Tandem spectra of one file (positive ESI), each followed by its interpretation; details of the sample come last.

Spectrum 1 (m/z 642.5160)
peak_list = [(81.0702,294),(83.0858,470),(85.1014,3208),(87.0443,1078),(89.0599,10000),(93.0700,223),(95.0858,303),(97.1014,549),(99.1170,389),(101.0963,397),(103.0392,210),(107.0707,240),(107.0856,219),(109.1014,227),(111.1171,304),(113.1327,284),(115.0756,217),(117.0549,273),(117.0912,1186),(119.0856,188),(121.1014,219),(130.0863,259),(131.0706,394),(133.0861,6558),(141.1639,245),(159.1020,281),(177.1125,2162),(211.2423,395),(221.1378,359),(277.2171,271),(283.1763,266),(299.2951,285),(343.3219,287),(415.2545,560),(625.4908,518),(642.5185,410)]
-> Tentatively CCCCCCCCCCCCCCCOCCOCCOCCOCCOCCOCCOCCOCCOCCO or a related isomer (C33H68O10, [M+NH4]+). Likely class: Organooxygen compounds. It comes off at 11.4 min.
Ranked candidates for C33H68O10 [M+NH4]+: CCCCCCCCCCCCCCCOCCOCCOCCOCCOCCOCCOCCOCCOCCO: 0.50 | none of these: 0.50
Peak formulas, by exact mass: 83.0858: C6H11+ | 85.1014: C6H13+ | 87.0443: C4H7O2+ | 89.0599: C4H9O2+ | 97.1014: C7H13+ | 117.0912: C6H13O2+ | 177.1125: C8H17O4+ | 415.2545: C18H39O10+ | 625.4908: C33H69O10+ loss of NH3 | 642.5185: precursor

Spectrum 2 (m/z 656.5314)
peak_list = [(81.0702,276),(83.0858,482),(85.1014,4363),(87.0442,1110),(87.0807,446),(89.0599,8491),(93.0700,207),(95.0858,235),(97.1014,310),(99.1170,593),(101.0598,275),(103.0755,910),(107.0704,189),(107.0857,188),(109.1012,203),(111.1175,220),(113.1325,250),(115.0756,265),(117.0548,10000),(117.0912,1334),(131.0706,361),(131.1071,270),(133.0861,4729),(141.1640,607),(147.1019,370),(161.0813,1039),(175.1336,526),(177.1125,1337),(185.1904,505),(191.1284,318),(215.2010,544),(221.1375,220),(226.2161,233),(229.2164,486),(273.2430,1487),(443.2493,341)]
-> Tentatively CCCCCCCCCCCCCCCCOCCOCCOCCOCCOCCOCCOCCOCCOCCO or a related isomer (C34H70O10, [M+NH4]+). It comes off at 11.4 min.
Peak formulas, by exact mass: 83.0858: C6H11+ | 85.1014: C6H13+ | 87.0442: C4H7O2+ | 87.0807: C5H11O+ | 99.1170: C7H15+ | 103.0755: C5H11O2+ | 117.0548: C5H9O3+ | 117.0912: C6H13O2+ | 141.1640: C10H21+ | 161.0813: C7H13O4+ | 175.1336: C9H19O3+ | 185.1904: C12H25O+ | 215.2010: C13H27O2+ | 229.2164: C14H29O2+ | 273.2430: C16H33O3+

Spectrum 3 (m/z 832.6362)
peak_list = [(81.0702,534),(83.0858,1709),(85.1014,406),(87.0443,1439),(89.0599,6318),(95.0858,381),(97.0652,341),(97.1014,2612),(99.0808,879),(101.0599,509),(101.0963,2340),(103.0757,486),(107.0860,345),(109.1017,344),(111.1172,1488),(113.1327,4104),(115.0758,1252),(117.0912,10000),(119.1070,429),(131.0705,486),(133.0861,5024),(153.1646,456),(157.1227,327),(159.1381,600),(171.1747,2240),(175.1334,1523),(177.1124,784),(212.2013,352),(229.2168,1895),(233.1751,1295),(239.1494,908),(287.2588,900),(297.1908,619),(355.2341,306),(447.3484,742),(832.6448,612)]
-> Ion C42H90NO14+, likely [M+NH4]+ of C42H86O14; structure open. It comes off at 11.4 min.
Peak formulas, by exact mass: 81.0702: C6H9+ | 83.0858: C6H11+ | 85.1014: C6H13+ | 87.0443: C4H7O2+ | 89.0599: C4H9O2+ | 97.1014: C7H13+ | 99.0808: C6H11O+ | 101.0599: C5H9O2+ | 101.0963: C6H13O+ | 103.0757: C5H11O2+ | 111.1172: C8H15+ | 113.1327: C8H17+ | 115.0758: C6H11O2+ | 117.0912: C6H13O2+ | 119.1070: C6H15O2+ | 131.0705: C6H11O3+ | 153.1646: C11H21+ | 159.1381: C9H19O2+ | 171.1747: C11H23O+ | 175.1334: C9H19O3+ | 177.1124: C8H17O4+ | 229.2168: C14H29O2+ | 233.1751: C12H25O4+ | 239.1494: C10H23O6+ | 287.2588: C17H35O3+ | 297.1908: C13H29O7+ | 447.3484: C28H47O4+ | 832.6448: precursor

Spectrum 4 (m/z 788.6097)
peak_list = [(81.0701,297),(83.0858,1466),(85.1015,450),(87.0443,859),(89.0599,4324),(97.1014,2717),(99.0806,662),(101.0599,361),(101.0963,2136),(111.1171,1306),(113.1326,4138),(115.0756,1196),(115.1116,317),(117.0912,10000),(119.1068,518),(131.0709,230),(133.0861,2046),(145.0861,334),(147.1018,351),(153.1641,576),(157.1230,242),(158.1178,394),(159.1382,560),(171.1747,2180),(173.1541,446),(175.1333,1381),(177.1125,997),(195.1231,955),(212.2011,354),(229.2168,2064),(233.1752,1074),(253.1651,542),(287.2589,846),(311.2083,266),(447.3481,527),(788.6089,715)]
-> Ion C40H86NO13+, likely [M+NH4]+ of C40H82O13; structure open. It comes off at 11.4 min.
Ranked candidates for C40H82O13 [M+NH4]+: CCCCCCCCOCC(C)OCC(C)OCC(C)OCC(C)OCC(C)OCC(C)OCC(C)OCC(C)OCCOCCOCCOCCO (in silico): 0.10 | none of these: 0.90
Peak formulas, by exact mass: 83.0858: C6H11+ | 85.1015: C6H13+ | 87.0443: C4H7O2+ | 89.0599: C4H9O2+ | 97.1014: C7H13+ | 99.0806: C6H11O+ | 101.0963: C6H13O+ | 111.1171: C8H15+ | 113.1326: C8H17+ | 115.0756: C6H11O2+ | 117.0912: C6H13O2+ | 119.1068: C6H15O2+ | 153.1641: C11H21+ | 159.1382: C9H19O2+ | 171.1747: C11H23O+ | 173.1541: C10H21O2+ | 175.1333: C9H19O3+ | 177.1125: C8H17O4+ | 195.1231: C8H19O5+ | 229.2168: C14H29O2+ | 233.1752: C12H25O4+ | 253.1651: C11H25O6+ | 287.2589: C17H35O3+ | 788.6089: precursor

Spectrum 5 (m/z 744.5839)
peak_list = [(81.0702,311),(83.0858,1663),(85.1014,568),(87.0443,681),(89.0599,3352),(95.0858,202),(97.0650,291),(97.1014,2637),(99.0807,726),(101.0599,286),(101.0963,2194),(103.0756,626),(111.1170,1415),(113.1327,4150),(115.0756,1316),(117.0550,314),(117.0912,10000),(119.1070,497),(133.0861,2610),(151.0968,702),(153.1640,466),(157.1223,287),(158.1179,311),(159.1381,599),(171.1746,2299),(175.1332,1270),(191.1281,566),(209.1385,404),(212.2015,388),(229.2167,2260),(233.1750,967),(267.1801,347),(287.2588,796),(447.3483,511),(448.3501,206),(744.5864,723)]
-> Ion C38H82NO12+, likely [M+NH4]+ of C38H78O12; structure open. It comes off at 11.4 min.
Peak formulas, by exact mass: 83.0858: C6H11+ | 85.1014: C6H13+ | 87.0443: C4H7O2+ | 89.0599: C4H9O2+ | 97.1014: C7H13+ | 99.0807: C6H11O+ | 101.0963: C6H13O+ | 103.0756: C5H11O2+ | 111.1170: C8H15+ | 113.1327: C8H17+ | 115.0756: C6H11O2+ | 117.0912: C6H13O2+ | 119.1070: C6H15O2+ | 151.0968: C6H15O4+ | 153.1640: C11H21+ | 159.1381: C9H19O2+ | 171.1746: C11H23O+ | 175.1332: C9H19O3+ | 191.1281: C9H19O4+ | 209.1385: C9H21O5+ | 229.2167: C14H29O2+ | 233.1750: C12H25O4+ | 287.2588: C17H35O3+ | 744.5864: precursor

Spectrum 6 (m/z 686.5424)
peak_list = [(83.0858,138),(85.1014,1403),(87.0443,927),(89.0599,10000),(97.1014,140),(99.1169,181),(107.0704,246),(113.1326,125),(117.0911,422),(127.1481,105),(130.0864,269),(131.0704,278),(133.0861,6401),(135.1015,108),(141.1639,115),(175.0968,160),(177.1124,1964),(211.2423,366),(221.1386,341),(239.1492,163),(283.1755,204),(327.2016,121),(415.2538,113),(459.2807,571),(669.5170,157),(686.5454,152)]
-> Ion C35H76NO11+, likely [M+NH4]+ of C35H72O11; structure open. This scan alone may not settle the call. It comes off at 11.5 min.
Ranked candidates for C35H72O11 [M+NH4]+: CCCCCCCCCCCCCCCOCCOCCOCCOCCOCCOCCOCCOCCOCCOCCO: 0.27 | CCCCCCCCCCCCCC(C)OCCOCCOCCOCCOCCOCCOCCOCCOCCOCCO (in silico): 0.03 | none of these: 0.70
Peak formulas, by exact mass: 85.1014: C6H13+ | 87.0443: C4H7O2+ | 89.0599: C4H9O2+ | 117.0911: C6H13O2+ | 177.1124: C8H17O4+ | 459.2807: C20H43O11+ | 686.5454: precursor

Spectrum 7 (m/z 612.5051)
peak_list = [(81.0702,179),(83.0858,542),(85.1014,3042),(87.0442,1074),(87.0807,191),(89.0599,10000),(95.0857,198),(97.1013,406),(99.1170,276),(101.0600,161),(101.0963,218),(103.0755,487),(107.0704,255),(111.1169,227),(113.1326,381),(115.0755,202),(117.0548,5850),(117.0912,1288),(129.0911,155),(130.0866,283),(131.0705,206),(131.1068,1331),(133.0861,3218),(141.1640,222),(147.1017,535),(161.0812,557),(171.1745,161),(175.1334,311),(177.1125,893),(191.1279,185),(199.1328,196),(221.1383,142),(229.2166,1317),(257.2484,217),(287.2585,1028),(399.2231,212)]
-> Tentatively CCCCCCCCCCCCCCCCOCCOCCOCCOCCOCCOCCOCCOCCO or a related isomer (C32H66O9, [M+NH4]+). It comes off at 11.5 min.
Ranked candidates for C32H66O9 [M+NH4]+: CCCCCCCCCCCCOCC(C)OCC(C)OCC(C)OCC(C)OCCOCCOCCOCCO: 0.05 | CCCCCCCCCCCCCCCCOCCOCCOCCOCCOCCOCCOCCOCCO: 0.04 | CCCCCCCCCCCOCC(C)OCC(C)OCC(C)OCC(C)OCC(C)OCCOCCOCCO (in silico): 0.03 | none of these: 0.88
Peak formulas, by exact mass: 83.0858: C6H11+ | 85.1014: C6H13+ | 87.0442: C4H7O2+ | 97.1013: C7H13+ | 103.0755: C5H11O2+ | 117.0548: C5H9O3+ | 117.0912: C6H13O2+ | 131.1068: C7H15O2+ | 147.1017: C7H15O3+ | 161.0812: C7H13O4+ | 229.2166: C14H29O2+ | 287.2585: C17H35O3+

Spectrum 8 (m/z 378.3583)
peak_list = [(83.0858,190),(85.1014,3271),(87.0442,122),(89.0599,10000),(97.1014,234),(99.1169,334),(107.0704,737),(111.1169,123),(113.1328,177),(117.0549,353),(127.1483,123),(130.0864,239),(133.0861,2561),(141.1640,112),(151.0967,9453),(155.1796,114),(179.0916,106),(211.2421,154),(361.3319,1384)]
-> Tentatively 2-[2-(2-pentadecoxyethoxy)ethoxy]ethanol, CCCCCCCCCCCCCCCOCCOCCOCCO or a related isomer (C21H44O4, [M+NH4]+). It comes off at 11.5 min.
Ranked candidates for C21H44O4 [M+NH4]+: 2-[2-(2-pentadecoxyethoxy)ethoxy]ethanol, CCCCCCCCCCCCCCCOCCOCCOCCO: 0.66 | none of these: 0.34
Peak formulas, by exact mass: 85.1014: C6H13+ | 107.0704: C4H11O3+ | 151.0967: C6H15O4+ | 361.3319: C21H45O4+ loss of NH3

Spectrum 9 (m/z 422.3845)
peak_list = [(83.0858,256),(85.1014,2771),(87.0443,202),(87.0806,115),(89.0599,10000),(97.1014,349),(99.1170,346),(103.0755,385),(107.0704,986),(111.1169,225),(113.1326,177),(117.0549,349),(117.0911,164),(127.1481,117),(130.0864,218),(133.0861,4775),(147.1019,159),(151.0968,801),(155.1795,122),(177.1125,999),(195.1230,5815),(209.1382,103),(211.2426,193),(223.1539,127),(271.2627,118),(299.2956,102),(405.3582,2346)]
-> Tentatively 2-[2-[2-(2-pentadecoxyethoxy)ethoxy]ethoxy]ethanol, CCCCCCCCCCCCCCCOCCOCCOCCOCCO or a related isomer (C23H48O5, [M+NH4]+). Likely class: Organooxygen compounds. It comes off at 11.5 min.
Ranked candidates for C23H48O5 [M+NH4]+: 2-[2-[2-(2-pentadecoxyethoxy)ethoxy]ethoxy]ethanol, CCCCCCCCCCCCCCCOCCOCCOCCOCCO: 0.51 | none of these: 0.49
Peak formulas, by exact mass: 85.1014: C6H13+ | 107.0704: C4H11O3+ | 151.0968: C6H15O4+ | 195.1230: C8H19O5+ | 405.3582: C23H49O5+ loss of NH3

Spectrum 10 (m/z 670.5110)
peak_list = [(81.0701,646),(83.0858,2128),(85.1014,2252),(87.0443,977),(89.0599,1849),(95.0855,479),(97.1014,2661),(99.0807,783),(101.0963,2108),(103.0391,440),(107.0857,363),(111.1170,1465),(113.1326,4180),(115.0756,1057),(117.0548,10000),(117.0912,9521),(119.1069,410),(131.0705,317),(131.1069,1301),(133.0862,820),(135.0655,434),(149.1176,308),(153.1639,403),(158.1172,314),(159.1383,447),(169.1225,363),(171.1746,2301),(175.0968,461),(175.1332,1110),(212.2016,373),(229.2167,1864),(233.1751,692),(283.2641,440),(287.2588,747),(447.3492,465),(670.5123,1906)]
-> Ion C34H72NO11+, likely [M+NH4]+ of C34H68O11; structure open. It comes off at 11.5 min.
Peak formulas, by exact mass: 81.0701: C6H9+ | 83.0858: C6H11+ | 85.1014: C6H13+ | 87.0443: C4H7O2+ | 89.0599: C4H9O2+ | 95.0855: C7H11+ | 97.1014: C7H13+ | 99.0807: C6H11O+ | 101.0963: C6H13O+ | 103.0391: C4H7O3+ | 111.1170: C8H15+ | 113.1326: C8H17+ | 115.0756: C6H11O2+ | 117.0548: C5H9O3+ | 117.0912: C6H13O2+ | 119.1069: C6H15O2+ | 131.1069: C7H15O2+ | 135.0655: C5H11O4+ | 153.1639: C11H21+ | 159.1383: C9H19O2+ | 171.1746: C11H23O+ | 175.0968: C8H15O4+ | 175.1332: C9H19O3+ | 229.2167: C14H29O2+ | 233.1751: C12H25O4+ | 283.2641: C18H35O2+ | 287.2588: C17H35O3+ | 670.5123: precursor

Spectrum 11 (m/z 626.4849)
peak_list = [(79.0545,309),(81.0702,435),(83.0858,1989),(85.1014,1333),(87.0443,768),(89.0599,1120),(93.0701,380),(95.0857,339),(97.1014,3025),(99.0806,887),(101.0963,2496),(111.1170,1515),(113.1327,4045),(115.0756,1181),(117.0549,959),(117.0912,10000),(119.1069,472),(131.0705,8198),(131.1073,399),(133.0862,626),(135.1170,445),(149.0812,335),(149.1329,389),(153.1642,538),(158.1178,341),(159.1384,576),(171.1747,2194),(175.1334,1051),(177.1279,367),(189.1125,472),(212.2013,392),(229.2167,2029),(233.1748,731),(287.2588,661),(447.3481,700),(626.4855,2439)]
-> Ion C32H68NO10+, likely [M+NH4]+ of C32H64O10; structure open. It comes off at 11.5 min.
Peak formulas, by exact mass: 81.0702: C6H9+ | 83.0858: C6H11+ | 85.1014: C6H13+ | 87.0443: C4H7O2+ | 89.0599: C4H9O2+ | 97.1014: C7H13+ | 99.0806: C6H11O+ | 101.0963: C6H13O+ | 111.1170: C8H15+ | 113.1327: C8H17+ | 115.0756: C6H11O2+ | 117.0549: C5H9O3+ | 117.0912: C6H13O2+ | 119.1069: C6H15O2+ | 131.0705: C6H11O3+ | 135.1170: C10H15+ | 153.1642: C11H21+ | 159.1384: C9H19O2+ | 171.1747: C11H23O+ | 175.1334: C9H19O3+ | 189.1125: C9H17O4+ | 229.2167: C14H29O2+ | 233.1748: C12H25O4+ | 287.2588: C17H35O3+ | 626.4855: precursor

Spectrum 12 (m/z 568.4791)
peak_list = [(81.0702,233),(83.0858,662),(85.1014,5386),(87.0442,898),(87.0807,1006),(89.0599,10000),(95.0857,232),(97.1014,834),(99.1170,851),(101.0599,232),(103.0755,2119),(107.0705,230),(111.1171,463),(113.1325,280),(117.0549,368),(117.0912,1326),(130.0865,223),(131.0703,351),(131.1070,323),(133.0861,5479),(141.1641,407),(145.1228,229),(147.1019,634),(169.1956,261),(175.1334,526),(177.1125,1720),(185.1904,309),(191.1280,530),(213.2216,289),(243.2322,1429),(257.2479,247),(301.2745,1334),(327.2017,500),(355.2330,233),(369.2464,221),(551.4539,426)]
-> Tentatively CCCCCCCCCCCCCCCCOCCOCCOCCOCCOCCOCCOCCO or a related isomer (C30H62O8, [M+NH4]+). It comes off at 11.5 min.
Ranked candidates for C30H62O8 [M+NH4]+: CCCCCCCCCCCCCCCCOCCOCCOCCOCCOCCOCCOCCO: 0.66 | none of these: 0.34
Peak formulas, by exact mass: 83.0858: C6H11+ | 85.1014: C6H13+ | 87.0442: C4H7O2+ | 87.0807: C5H11O+ | 97.1014: C7H13+ | 99.1170: C7H15+ | 103.0755: C5H11O2+ | 111.1171: C8H15+ | 117.0912: C6H13O2+ | 141.1641: C10H21+ | 147.1019: C7H15O3+ | 175.1334: C9H19O3+ | 191.1280: C9H19O4+ | 243.2322: C15H31O2+ | 301.2745: C18H37O3+ | 327.2017: C14H31O8+ | 551.4539: C30H63O8+ loss of NH3

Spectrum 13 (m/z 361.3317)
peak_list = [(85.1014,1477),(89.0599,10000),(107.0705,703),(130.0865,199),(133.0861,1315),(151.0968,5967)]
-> [M+H]+ of C21H44O4; probably 2-[2-(2-pentadecoxyethoxy)ethoxy]ethanol, CCCCCCCCCCCCCCCOCCOCCOCCO or a near isomer. It comes off at 11.6 min.
Ranked candidates for C21H44O4 [M+H]+: 2-[2-(2-pentadecoxyethoxy)ethoxy]ethanol, CCCCCCCCCCCCCCCOCCOCCOCCO: 0.74 | none of these: 0.26
Peak formulas, by exact mass: 85.1014: C6H13+ | 107.0705: C4H11O3+ | 151.0968: C6H15O4+

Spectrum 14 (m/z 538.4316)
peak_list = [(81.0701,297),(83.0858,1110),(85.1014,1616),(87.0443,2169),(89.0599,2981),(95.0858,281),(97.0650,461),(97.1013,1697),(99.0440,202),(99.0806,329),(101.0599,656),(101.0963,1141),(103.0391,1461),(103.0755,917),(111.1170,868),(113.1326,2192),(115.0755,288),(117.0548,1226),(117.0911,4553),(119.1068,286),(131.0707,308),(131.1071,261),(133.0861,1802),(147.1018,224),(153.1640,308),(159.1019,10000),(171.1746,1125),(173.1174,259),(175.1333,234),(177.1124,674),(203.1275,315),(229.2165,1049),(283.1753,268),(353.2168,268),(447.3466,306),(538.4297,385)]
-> Ion C28H60NO8+, likely [M+NH4]+ of C28H56O8; structure open. This scan alone may not settle the call. It comes off at 11.6 min.
Ranked candidates for C28H56O8 [M+NH4]+: CCCCCCCCCCCCCCCOCCOCCOCCOCCOCCOCC(=O)OC: 0.32 | none of these: 0.68
Peak formulas, by exact mass: 83.0858: C6H11+ | 85.1014: C6H13+ | 87.0443: C4H7O2+ | 97.0650: C6H9O+ | 97.1013: C7H13+ | 101.0599: C5H9O2+ | 101.0963: C6H13O+ | 103.0391: C4H7O3+ | 103.0755: C5H11O2+ | 111.1170: C8H15+ | 113.1326: C8H17+ | 117.0548: C5H9O3+ | 117.0911: C6H13O2+ | 159.1019: C8H15O3+ | 171.1746: C11H23O+ | 229.2165: C14H29O2+ | 538.4297: precursor

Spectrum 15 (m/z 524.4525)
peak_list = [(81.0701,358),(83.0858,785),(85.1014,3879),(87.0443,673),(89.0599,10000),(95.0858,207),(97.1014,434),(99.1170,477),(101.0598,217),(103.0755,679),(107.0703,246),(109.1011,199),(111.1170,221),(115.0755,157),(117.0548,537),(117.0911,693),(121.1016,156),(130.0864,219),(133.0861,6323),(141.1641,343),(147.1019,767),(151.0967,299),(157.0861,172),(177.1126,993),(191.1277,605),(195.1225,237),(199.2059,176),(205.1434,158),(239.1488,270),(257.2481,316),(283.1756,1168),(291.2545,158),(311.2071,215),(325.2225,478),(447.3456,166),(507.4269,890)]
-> Tentatively CCCCCCCCCCCCCCCCOCCOCCOCCOCCOCCOCCO or a related isomer (C28H58O7, [M+NH4]+). It comes off at 11.6 min.
Ranked candidates for C28H58O7 [M+NH4]+: CCCCCCCCCCCCCCCCOCCOCCOCCOCCOCCOCCO: 0.55 | none of these: 0.45
Peak formulas, by exact mass: 83.0858: C6H11+ | 85.1014: C6H13+ | 87.0443: C4H7O2+ | 97.1014: C7H13+ | 99.1170: C7H15+ | 103.0755: C5H11O2+ | 117.0548: C5H9O3+ | 117.0911: C6H13O2+ | 147.1019: C7H15O3+ | 191.1277: C9H19O4+ | 283.1756: C12H27O7+ | 325.2225: C15H33O7+ | 507.4269: C28H59O7+ loss of NH3

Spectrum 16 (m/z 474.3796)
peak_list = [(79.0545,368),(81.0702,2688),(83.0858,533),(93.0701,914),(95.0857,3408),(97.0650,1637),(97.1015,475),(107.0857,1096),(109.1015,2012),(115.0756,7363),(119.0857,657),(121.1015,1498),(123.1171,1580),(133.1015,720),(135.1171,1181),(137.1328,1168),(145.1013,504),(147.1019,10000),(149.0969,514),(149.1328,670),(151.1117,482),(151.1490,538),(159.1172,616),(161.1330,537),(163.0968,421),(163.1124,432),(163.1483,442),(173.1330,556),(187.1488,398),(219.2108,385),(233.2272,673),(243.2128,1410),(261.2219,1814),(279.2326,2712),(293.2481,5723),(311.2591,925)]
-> Best ion formula, uncertain: C26H52NO6+. The call may need more than this one scan. It comes off at 11.6 min.
Peak formulas, by exact mass: 81.0702: C6H9+ | 83.0858: C6H11+ | 93.0701: C7H9+ | 95.0857: C7H11+ | 97.0650: C6H9O+ | 97.1015: C7H13+ | 107.0857: C8H11+ | 109.1015: C8H13+ | 115.0756: C6H11O2+ | 119.0857: C9H11+ | 121.1015: C9H13+ | 123.1171: C9H15+ | 135.1171: C10H15+ | 137.1328: C10H17+ | 145.1013: C11H13+ | 147.1019: C7H15O3+ | 149.0969: C10H13O+ | 149.1328: C11H17+ | 151.1117: C10H15O+ | 151.1490: C11H19+ | 159.1172: C12H15+ | 161.1330: C12H17+ | 163.0968: C7H15O4+ | 163.1124: C11H15O+ | 163.1483: C12H19+ | 173.1330: C13H17+ | 233.2272: C17H29+ | 311.2591: C19H35O3+

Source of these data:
Source given for the study: environmental samples
MS platform: Q Exactive
Material: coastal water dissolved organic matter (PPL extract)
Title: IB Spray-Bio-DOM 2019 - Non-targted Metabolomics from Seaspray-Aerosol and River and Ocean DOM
